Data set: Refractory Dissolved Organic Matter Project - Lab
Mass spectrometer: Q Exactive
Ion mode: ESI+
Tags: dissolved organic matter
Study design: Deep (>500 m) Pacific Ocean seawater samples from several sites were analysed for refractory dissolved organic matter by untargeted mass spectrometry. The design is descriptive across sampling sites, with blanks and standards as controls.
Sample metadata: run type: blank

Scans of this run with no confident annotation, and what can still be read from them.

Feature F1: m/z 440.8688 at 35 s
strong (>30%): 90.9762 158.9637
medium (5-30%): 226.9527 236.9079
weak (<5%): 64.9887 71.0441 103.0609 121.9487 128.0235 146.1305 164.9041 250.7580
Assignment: Reads as inorganic or metal-containing ion.

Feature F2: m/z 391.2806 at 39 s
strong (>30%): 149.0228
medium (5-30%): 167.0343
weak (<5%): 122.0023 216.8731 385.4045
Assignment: Ion formula probably C22H40NaO4+.

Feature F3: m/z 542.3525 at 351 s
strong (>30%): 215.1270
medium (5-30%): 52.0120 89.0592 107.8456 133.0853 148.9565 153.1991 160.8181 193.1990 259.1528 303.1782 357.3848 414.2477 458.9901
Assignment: By mass alone: 133.0853 C6H13O3+, 89.0592 C4H9O2+. No formula scored well. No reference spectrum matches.

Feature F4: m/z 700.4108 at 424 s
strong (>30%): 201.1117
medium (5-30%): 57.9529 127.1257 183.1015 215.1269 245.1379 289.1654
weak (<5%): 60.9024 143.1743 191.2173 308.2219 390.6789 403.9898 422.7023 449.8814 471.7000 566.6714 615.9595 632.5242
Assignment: Tentative formulas, best first: C32H62NO15+ (score 0.26, explains 49%). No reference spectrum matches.

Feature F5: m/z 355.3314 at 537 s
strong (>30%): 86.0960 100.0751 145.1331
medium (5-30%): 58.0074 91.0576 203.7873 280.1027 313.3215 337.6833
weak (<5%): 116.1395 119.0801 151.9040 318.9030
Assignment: Likely formula C21H42N2O2 ([M+H]+, ion C21H43N2O2+). Likely class: Carboximidic acids and derivatives.
Chance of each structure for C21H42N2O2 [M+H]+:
  CCCCCCCCCCCCCC(=O)NCCCCCNC(C)=O (in silico): 0.20
  none of these: 0.80
Peak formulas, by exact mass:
  313.3215 C19H41N2O+ (C2H2O lost)
  145.1331 C7H17N2O+
  100.0751 C5H10NO+
  86.0960 C5H12N+

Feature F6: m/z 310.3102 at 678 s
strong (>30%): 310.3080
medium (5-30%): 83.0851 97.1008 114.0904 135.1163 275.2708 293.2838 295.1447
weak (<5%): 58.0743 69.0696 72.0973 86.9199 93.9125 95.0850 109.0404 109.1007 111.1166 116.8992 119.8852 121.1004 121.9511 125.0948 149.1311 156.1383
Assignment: Ion formula C20H40NO+; adduct and structure open.
Peak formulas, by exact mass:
  310.3080 precursor
  293.2838 C20H37O+ (NH3 lost)
  156.1383 C9H18NO+ (C11H22 lost)
  149.1311 C11H17+ (C9H23NO lost)
  135.1163 C10H15+ (C10H25NO lost)
  125.0948 C8H13O+ (C12H27N lost)
  121.1004 C9H13+ (C11H27NO lost)
  114.0904 C6H12NO+ (C14H28 lost)
  111.1166 C8H15+ (C12H25NO lost)
  109.1007 C8H13+
  97.1008 C7H13+
  95.0850 C7H11+
  83.0851 C6H11+
  69.0696 C5H9+

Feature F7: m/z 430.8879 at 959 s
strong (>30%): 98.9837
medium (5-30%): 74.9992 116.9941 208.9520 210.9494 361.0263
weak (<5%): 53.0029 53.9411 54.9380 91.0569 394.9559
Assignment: Reads as inorganic or metal-containing ion.
